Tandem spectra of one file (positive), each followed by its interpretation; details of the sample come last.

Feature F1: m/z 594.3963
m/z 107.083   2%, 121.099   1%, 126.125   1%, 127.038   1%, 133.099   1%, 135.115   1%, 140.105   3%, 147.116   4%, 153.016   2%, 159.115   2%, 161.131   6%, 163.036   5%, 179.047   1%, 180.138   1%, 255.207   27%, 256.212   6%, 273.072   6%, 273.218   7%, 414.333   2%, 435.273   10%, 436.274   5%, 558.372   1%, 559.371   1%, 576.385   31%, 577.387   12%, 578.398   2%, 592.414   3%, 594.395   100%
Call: Likely formula C33H55NO8 ([M+H]+, ion C33H56NO8+). Confidence 0.90. Retention time: 292 s.
Possible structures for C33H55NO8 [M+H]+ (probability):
18% CC1CNC2(OC3CC4C5CCC6CC(OC7OC(CO)C(O)C(O)C7O)CCC6(C)C5CCC4(C)C3C2C)C(O)C1 (in silico)
82% not listed
Peak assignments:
594.395 C33H56NO8+ precursor
576.385 C33H54NO7+ (loss of H2O)
558.372 C33H52NO6+ (loss of 2 H2O)
435.273 C25H39O6+ (loss of C8H17NO2)
414.333 C27H44NO2+ (loss of C6H12O6)
273.218 C19H29O+
273.072 C15H13O5+
255.207 C19H27+
180.138 C11H18NO+
179.047 C13H7O+
163.036 C9H7O3+
161.131 C12H17+
159.115 C12H15+
153.016 C7H5O4+
147.116 C11H15+
140.105 C8H14NO+
135.115 C10H15+
133.099 C10H13+
127.038 C6H7O3+
126.125 C8H16N+
121.099 C9H13+
107.083 C8H11+

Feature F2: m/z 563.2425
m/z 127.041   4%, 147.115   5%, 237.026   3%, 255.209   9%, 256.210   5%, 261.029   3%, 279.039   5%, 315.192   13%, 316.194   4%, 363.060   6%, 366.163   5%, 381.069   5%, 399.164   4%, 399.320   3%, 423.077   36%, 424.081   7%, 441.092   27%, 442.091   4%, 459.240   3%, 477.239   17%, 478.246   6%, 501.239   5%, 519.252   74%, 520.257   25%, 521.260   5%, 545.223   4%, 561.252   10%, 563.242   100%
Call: Likely formula C27H40O11 ([M+Na]+, ion C27H40NaO11+). A better scan would help confirm this. Confidence 0.89. Retention time: 295 s.
Peak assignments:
563.242 C27H40NaO11+ precursor
519.252 C26H40NaO9+ (loss of CO2)
501.239 C26H38NaO8+ (loss of CH2O3)
477.239 C24H38NaO8+ (loss of C3H2O3)
459.240 C26H35O7+ (loss of CH5NaO4)

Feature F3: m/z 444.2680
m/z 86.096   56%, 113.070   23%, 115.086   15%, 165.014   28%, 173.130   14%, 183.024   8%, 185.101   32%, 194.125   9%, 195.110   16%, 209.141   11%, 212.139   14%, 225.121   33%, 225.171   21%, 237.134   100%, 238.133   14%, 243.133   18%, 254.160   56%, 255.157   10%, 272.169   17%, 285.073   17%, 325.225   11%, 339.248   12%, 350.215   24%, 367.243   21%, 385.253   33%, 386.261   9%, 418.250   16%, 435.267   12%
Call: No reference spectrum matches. Candidate ion formulas, none certain: C21H38N3O7+, score 0.09. Low-mass fragments fit 115.086 C5H11N2O+, 86.096 C5H12N+. Commonly read as 86.096 (leucine or isoleucine immonium), though other structures fit. Retention time: 298 s.

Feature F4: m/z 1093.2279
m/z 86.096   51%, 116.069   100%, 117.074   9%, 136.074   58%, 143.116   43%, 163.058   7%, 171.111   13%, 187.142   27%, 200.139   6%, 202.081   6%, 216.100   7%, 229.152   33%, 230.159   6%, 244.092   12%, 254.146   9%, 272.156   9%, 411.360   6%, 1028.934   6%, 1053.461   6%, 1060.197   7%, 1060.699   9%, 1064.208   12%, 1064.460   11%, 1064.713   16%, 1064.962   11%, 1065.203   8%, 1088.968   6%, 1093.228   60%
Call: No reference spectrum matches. No formula scored well. Low-mass fragments fit 116.069 C5H10NO2+, 86.096 C5H12N+. Commonly read as 86.096 (leucine or isoleucine immonium), though other structures fit. Retention time: 313 s.

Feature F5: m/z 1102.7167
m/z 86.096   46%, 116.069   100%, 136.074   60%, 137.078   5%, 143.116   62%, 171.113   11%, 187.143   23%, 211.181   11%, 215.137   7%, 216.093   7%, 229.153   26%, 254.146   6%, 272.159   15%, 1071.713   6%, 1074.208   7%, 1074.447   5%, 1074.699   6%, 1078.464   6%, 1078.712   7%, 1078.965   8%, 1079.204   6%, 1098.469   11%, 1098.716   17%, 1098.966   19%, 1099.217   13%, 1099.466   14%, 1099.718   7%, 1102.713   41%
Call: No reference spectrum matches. No formula scored well. Low-mass fragments fit 116.069 C5H10NO2+, 86.096 C5H12N+. Commonly read as 86.096 (leucine or isoleucine immonium), though other structures fit. Retention time: 321 s.

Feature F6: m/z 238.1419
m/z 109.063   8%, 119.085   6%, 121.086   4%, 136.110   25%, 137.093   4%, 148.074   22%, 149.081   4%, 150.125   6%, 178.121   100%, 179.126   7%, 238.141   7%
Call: Likely formula C13H19NO3 ([M+H]+, ion C13H20NO3+). Confidence 0.86. Retention time: 330 s.
Peak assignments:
238.141 C13H20NO3+ precursor
178.121 C11H16NO+ (loss of C2H4O2)
150.125 C10H16N+ (loss of C3H4O3)
148.074 C9H10NO+ (loss of C4H10O2)
136.110 C9H14N+ (loss of C4H6O3)
121.086 C5H13O3+ (loss of C8H7N)
119.085 C9H11+ (loss of C4H9NO3)
109.063 C7H9O+ (loss of C6H11NO2)

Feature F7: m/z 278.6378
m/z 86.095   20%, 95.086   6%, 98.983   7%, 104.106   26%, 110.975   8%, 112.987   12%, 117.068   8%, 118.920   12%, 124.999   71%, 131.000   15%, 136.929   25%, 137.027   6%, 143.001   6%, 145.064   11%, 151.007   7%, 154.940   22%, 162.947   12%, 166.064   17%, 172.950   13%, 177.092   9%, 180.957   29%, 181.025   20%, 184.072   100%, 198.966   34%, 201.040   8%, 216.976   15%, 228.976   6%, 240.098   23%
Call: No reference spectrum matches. No formula scored well. Retention time: 386 s.

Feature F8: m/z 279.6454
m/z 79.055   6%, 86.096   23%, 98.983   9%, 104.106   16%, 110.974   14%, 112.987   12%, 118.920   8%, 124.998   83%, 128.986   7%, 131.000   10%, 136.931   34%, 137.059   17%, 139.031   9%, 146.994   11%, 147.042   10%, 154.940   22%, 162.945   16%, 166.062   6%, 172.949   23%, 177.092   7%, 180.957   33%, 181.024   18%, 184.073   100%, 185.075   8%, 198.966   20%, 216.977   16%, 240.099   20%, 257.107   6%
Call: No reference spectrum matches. No formula scored well. Low-mass fragments fit 79.055 C6H7+. Retention time: 404 s.

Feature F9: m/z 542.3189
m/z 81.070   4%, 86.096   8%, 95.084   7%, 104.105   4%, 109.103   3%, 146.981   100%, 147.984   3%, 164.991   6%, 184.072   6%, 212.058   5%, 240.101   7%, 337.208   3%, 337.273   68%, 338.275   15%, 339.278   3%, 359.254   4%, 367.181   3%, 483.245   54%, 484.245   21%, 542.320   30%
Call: Likely formula C26H50NO7P ([M+Na]+, ion C26H50NNaO7P+). Confidence 1.00. Retention time: 404 s.
Peak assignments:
542.320 C26H50NNaO7P+ precursor
484.245 C22H40NNaO7P+ (loss of C4H10)
483.245 C23H41NaO7P+ (loss of C3H9N)
164.991 C2H7NaO5P+
146.981 C2H5NaO4P+
86.096 C5H12N+

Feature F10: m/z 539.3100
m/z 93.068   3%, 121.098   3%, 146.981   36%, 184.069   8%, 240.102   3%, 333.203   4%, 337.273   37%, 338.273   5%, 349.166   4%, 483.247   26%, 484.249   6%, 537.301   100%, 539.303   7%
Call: Ion formula probably C24H48N2O9P+. Another ion of the same compound would help confirm this. Retention time: 405 s.

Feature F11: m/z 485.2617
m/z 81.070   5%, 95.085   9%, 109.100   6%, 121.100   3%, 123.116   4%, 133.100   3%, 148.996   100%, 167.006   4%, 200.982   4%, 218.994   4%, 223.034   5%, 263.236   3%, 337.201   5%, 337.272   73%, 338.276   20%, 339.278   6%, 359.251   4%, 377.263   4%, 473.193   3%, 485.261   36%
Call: Tentatively CCCCCC=CCC=CCCCCCCCC(=O)OCC(O)COP(=O)(O)OCC or a related isomer (C23H43O7P, [M+Na]+). Confidence 0.52. Retention time: 437 s.
Possible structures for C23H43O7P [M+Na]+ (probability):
35% CCCCCC=CCC=CCCCCCCCC(=O)OCC(O)COP(=O)(O)OCC
7% CCCCCC=CCC=CCCCCCCCC(=O)OCC(O)COP(=O)(OC)OC (in silico)
58% not listed
Peak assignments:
485.261 C23H43NaO7P+ precursor
148.996 C2H7NaO4P+
109.100 C8H13+
95.085 C7H11+
81.070 C6H9+

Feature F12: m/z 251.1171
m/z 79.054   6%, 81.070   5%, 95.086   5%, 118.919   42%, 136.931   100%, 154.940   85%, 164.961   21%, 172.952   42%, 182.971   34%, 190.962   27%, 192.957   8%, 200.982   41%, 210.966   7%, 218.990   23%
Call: Likely inorganic or metal-containing ion. A better scan would help confirm this. Confidence 0.78. Retention time: 440 s.

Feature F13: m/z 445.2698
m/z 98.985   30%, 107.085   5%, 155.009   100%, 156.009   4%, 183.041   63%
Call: Ion formula probably C23H42O6P+. Another ion of the same compound would help confirm this. Confidence 0.90. Retention time: 440 s.
Peak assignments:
155.009 C3H8O5P+
107.085 C8H11+
98.985 H4O4P+

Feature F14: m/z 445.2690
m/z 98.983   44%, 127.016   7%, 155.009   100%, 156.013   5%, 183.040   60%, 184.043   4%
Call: Ion formula probably C23H42O6P+. Another ion of the same compound would help confirm this. Confidence 0.62. Retention time: 443 s.
Peak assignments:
183.040 C5H12O5P+
155.009 C3H8O5P+
98.983 H4O4P+

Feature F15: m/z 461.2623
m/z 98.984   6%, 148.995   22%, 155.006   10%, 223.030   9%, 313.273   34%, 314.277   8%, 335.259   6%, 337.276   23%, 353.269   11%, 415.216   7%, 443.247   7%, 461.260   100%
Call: Tentatively CCCCCCCCCCCCCCCC(=O)OCC(O)COP(=O)(O)OCC or a related isomer (C21H43O7P, [M+Na]+). Retention time: 463 s.

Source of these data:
Source given for the study: food metagenome
Instrument: maXis
Run details: method: C18 reverse phase, positive ESI, maXis Impact HD; extract: ethanol-water; material: food
Project: GFOP - Food - Plate1-26;28
Repository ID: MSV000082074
